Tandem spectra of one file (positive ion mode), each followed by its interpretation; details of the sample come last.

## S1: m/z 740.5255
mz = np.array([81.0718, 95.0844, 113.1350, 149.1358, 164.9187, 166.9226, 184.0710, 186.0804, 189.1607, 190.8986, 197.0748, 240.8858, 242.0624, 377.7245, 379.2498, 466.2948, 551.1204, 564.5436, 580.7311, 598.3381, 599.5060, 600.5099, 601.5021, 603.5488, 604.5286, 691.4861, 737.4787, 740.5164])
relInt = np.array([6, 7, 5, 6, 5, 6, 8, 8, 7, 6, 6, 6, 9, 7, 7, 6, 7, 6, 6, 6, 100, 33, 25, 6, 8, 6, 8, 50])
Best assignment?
Ion formula C41H75NO8P+; adduct and structure open. Class: Glycerophospholipids. This scan alone may not settle the call. Retention 759 s.
Fragment ions: m/z 379.2498 C22H35O5+; m/z 466.2948 C22H45NO7P+; m/z 599.5060 C39H67O4+

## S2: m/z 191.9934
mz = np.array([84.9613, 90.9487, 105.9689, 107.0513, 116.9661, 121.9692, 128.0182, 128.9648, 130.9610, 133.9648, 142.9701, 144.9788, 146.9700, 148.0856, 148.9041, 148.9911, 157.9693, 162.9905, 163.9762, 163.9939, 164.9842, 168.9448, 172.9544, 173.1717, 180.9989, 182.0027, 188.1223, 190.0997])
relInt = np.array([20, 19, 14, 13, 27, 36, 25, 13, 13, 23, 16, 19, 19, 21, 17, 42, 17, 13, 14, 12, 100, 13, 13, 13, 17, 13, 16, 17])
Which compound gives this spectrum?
Reads as inorganic or metal-containing ion. Retention 898 s.

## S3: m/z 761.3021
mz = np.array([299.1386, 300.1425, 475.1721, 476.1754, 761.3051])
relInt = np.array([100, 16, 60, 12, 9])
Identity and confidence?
[M+H]+ of C39H44N4O12; a weak lead is Bilirubin glucuronide, C=CC1=C(C)C(=Cc2[nH]c(Cc3[nH]c(C=C4NC(=O)C(C)=C4C=C)c(C)c3CCC(=O)O)c(CCC(=O)OC3OC(C(=O)O)C(O)C(O)C3O)c2C)NC1=O or something close to it. Class: Tetrapyrroles and derivatives. Retention 378 s.
Possible structures for C39H44N4O12 [M+H]+ (probability): Bilirubin glucuronide, C=CC1=C(C)C(=Cc2[nH]c(Cc3[nH]c(C=C4NC(=O)C(C)=C4C=C)c(C)c3CCC(=O)O)c(CCC(=O)OC3OC(C(=O)O)C(O)C(O)C3O)c2C)NC1=O: 0.23; mono(glucosyluronic acid)bilirubin, C=CC1=C(C)C(=Cc2[nH]c(Cc3[nH]c(C=C4NC(=O)C(C)=C4C=C)c(C)c3CCC(=O)OC3OC(C(=O)O)C(O)C(O)C3O)c(CCC(=O)O)c2C)NC1=O: 0.21; C=CC1=C(C)C(=Cc2[nH]c(Cc3[nH]c(C=C4NC(=O)C(C)=C4C=C)c(C)c3CCC(=O)O)c(CCC(=O)OC3C(O)C(O)OC(C(=O)O)C3O)c2C)NC1=O: 0.03; C=CC1=C(C)C(=Cc2[nH]c(Cc3[nH]c(C=C4NC(=O)C(C)=C4C=C)c(C)c3CCC(=O)O)c(CCC(=O)OC3C(O)OC(C(=O)O)C(O)C3O)c2C)NC1=O: 0.03; other: 0.50
Fragment ions: m/z 299.1386 C14H21NO6+•; m/z 475.1721 C23H27N2O9+; m/z 761.3051 C39H45N4O12+ (precursor)

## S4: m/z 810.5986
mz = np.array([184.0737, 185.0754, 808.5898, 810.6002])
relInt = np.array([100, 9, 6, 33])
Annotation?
Likely formula C46H84NO8P ([M+H]+, ion C46H85NO8P+). Class: Glycerophospholipids. This scan alone may not settle the call. Retention 680 s.
Fragment ions: m/z 184.0737 C5H15NO4P+; m/z 810.6002 C46H85NO8P+ (precursor)

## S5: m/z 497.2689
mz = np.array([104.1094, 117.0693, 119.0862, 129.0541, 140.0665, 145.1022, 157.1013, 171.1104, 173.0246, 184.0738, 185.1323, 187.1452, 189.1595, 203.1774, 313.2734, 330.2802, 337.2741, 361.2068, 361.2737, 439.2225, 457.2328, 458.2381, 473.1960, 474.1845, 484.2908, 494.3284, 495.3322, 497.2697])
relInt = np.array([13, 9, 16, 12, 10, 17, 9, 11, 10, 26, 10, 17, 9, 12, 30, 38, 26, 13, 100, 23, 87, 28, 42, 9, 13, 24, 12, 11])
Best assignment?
By mass alone: 157.1013 C12H13+, 145.1022 C11H13+, 119.0862 C9H11+. Retention 437 s.

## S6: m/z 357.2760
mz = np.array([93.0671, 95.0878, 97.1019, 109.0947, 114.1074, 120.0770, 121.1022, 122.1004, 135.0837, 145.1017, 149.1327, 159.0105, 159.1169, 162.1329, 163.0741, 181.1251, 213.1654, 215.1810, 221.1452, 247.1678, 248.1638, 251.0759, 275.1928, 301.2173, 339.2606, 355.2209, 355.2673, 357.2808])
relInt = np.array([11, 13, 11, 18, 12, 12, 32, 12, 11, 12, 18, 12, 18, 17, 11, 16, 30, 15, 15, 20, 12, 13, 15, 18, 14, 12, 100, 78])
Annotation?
By mass alone: 149.1327 C11H17+, 145.1017 C11H13+, 121.1022 C9H13+, 97.1019 C7H13+. Retention 306 s.

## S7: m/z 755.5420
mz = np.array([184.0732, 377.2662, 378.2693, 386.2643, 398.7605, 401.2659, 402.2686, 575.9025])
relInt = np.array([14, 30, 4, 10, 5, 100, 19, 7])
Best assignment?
Tentative formulas, best first: C41H75N2O10+, score 0.10. Retention 557 s.

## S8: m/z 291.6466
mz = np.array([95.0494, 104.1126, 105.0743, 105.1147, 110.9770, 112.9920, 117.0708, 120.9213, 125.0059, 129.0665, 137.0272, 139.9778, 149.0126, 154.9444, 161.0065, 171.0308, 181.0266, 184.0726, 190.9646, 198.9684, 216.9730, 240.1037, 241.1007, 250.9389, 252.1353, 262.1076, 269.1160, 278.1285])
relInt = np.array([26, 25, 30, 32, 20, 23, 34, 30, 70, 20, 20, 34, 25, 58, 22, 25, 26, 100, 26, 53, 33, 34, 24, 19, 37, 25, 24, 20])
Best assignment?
No annotation. Retention 450 s.

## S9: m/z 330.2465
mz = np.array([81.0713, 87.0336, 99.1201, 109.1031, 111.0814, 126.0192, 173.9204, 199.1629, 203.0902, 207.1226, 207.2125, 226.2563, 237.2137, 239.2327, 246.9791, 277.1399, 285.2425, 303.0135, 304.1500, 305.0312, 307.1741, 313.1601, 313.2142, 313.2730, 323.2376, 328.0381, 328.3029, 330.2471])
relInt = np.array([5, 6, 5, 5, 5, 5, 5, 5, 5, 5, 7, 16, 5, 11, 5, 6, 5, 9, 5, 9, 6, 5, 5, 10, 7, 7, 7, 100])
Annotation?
By mass alone: 126.0192 C5H4NO3+, 111.0814 C7H11O+. Retention 496 s.

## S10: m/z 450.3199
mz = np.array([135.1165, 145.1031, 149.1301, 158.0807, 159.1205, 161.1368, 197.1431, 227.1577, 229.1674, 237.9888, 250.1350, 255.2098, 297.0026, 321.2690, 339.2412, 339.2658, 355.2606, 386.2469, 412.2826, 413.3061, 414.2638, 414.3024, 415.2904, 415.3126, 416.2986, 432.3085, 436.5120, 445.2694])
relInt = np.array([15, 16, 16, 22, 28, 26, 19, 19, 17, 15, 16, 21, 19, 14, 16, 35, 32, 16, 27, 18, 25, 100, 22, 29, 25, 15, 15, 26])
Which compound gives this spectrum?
[M+H]+ of C26H43NO5; a weak lead is glycodeoxycholic acid, CC(CCC(=O)NCC(=O)O)C1CCC2C3CCC4CC(O)CCC4(C)C3CC(O)C12C or something close to it. Some main peaks are unassigned, so the spectrum may be mixed. Retention 311 s.

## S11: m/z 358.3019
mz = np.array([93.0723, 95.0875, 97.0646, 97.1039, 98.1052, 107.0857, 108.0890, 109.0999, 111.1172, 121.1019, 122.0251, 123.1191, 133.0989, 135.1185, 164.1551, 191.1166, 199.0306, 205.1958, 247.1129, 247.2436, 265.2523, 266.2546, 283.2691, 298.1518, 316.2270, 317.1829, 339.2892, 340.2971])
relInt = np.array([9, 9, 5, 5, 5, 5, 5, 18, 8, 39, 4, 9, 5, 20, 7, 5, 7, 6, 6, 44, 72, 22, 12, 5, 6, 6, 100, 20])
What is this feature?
Best ion formula, uncertain: C21H41O4+. What was isolated is the M+1 isotope of that ion. Retention 588 s.

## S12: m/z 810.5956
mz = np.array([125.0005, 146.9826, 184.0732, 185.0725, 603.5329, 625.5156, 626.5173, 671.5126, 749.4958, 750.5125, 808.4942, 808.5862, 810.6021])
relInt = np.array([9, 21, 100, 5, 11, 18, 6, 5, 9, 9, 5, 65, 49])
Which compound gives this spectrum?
Likely formula C46H84NO8P ([M+H]+, ion C46H85NO8P+). Retention 726 s.

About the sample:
Organism or sample type: Mus musculus
MS platform: maXis
Preparation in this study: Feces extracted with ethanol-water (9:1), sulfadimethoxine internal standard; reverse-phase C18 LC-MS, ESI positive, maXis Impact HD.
Genotype: Iga knockout
Health: SI, NASH, obese, no IgA
Material: feces
Antibiotics: none
Strain: C57Bl/6
Extract: ethanol-water (9:1)
Treatment: high-fat diet
Time: 11 months
Method: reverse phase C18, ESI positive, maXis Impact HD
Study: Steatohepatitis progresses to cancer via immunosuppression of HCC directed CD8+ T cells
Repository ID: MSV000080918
